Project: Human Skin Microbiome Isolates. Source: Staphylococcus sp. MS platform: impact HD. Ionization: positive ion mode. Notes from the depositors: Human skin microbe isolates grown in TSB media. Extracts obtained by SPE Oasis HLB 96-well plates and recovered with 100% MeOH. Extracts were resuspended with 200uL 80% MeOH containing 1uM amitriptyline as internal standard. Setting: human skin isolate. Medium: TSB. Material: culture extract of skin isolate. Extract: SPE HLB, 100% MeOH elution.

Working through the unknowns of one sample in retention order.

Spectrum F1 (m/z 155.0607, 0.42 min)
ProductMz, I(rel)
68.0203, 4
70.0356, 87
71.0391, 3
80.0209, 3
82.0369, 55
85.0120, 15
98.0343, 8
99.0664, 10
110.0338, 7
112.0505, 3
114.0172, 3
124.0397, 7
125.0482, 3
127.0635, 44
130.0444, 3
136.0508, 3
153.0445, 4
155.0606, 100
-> No formula scored well. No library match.

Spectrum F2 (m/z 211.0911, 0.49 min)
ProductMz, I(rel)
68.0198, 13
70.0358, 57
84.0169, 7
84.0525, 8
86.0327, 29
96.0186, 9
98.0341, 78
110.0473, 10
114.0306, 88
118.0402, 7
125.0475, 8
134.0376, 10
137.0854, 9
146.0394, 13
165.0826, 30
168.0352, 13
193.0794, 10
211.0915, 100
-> Precursor loses H2O to 193.0794. No formula scored well. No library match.

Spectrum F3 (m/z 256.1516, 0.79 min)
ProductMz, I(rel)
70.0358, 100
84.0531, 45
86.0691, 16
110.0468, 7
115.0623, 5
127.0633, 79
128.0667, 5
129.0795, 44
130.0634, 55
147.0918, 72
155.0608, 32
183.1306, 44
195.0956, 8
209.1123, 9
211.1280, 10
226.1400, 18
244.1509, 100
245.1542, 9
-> Precursor loses CH2O to 226.1400. By mass alone: 147.0918 C9H11N2+. No formula scored well. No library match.

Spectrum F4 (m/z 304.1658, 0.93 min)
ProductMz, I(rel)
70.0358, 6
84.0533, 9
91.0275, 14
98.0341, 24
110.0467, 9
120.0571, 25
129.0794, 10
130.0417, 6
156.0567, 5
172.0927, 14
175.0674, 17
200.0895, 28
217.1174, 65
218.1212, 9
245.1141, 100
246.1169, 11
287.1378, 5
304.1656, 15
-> Probably not a sample metabolite as such: magnesium adduct ion, MgC14H29O3Cl+. Estimated probability 0.91.

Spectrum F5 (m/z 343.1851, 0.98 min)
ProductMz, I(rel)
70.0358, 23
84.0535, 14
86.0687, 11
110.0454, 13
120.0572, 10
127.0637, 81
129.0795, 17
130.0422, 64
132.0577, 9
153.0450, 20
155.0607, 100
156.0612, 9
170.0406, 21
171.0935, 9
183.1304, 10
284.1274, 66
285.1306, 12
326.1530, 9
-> By mass alone: 155.0607 C10H7N2+. No formula scored well. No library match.

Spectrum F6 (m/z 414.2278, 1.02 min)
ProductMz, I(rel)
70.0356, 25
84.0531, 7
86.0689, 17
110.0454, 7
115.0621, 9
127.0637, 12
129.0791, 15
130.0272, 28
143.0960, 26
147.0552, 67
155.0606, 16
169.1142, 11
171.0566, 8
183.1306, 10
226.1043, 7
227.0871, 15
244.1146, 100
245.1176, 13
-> Probably not a sample metabolite as such: magnesium adduct ion, MgC18H36N3O4S+. Estimated probability 0.63.

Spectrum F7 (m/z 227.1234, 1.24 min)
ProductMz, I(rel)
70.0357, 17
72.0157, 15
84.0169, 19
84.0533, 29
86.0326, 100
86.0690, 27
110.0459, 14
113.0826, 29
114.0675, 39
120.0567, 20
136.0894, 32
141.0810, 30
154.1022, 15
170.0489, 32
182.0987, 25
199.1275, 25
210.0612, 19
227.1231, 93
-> Precursor loses CO to 199.1275. By mass alone: 113.0826 C4H9N4+. No formula scored well. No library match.

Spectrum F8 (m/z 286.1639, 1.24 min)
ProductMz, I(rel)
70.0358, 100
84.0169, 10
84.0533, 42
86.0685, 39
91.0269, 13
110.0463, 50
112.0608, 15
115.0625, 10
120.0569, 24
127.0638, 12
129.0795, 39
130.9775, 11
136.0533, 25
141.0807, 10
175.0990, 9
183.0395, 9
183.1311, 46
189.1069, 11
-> No formula scored well. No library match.

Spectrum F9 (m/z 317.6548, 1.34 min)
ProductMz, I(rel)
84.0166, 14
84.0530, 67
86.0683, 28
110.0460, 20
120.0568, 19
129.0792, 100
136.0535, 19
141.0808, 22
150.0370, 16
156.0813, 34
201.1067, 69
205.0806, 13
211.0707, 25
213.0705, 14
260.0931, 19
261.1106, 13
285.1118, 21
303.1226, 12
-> No formula scored well. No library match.

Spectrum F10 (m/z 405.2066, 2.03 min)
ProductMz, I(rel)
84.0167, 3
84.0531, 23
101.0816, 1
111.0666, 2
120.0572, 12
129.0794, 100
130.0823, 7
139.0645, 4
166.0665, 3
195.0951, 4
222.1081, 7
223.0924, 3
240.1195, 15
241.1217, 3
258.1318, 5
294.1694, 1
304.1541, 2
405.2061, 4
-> Probably not a sample metabolite as such: magnesium adduct ion, MgC14H34N2O8Na+. Estimated probability 0.58.

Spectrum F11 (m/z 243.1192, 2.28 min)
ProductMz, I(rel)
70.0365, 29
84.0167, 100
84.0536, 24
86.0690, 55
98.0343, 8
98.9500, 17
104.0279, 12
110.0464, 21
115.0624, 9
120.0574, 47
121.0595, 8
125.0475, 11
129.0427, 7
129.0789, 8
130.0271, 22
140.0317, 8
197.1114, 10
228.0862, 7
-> By mass alone: 98.0343 C3H4N3O+. No formula scored well. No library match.

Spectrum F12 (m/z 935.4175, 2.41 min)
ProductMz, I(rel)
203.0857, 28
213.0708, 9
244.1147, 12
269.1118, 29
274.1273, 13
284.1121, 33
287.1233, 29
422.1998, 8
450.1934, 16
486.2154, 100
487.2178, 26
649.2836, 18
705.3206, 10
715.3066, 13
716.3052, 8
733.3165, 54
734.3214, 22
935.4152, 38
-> No formula scored well. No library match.

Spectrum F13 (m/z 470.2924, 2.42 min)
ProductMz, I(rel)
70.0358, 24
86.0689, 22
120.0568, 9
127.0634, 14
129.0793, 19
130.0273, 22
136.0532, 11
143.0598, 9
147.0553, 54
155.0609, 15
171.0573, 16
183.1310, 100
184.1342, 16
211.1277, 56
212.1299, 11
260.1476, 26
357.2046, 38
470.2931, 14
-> By mass alone: 155.0609 C10H7N2+, 143.0598 C9H7N2+. No formula scored well. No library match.

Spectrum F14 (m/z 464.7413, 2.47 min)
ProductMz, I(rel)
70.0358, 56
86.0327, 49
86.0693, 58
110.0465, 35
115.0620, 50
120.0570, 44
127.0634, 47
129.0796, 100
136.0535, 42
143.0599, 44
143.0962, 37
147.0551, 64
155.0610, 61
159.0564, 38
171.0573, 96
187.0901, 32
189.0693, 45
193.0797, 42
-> By mass alone: 143.0599 C9H7N2+. No formula scored well. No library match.

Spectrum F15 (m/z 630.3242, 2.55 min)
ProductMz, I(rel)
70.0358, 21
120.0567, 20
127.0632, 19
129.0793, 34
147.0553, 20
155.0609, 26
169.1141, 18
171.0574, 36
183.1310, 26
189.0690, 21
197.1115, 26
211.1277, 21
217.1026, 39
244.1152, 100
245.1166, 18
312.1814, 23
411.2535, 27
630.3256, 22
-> By mass alone: 155.0609 C10H7N2+. No formula scored well. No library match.
